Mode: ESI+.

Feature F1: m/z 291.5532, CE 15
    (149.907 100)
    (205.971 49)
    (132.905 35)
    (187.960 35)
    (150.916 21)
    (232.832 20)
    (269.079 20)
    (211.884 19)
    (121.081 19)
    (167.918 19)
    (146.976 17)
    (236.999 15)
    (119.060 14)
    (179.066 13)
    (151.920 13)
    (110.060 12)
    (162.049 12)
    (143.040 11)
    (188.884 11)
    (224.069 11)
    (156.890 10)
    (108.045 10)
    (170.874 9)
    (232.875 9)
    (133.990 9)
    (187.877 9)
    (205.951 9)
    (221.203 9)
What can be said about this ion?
No confident formula. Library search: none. tR 114 s.

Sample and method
Instrument: Waters SYNAPT G2-S
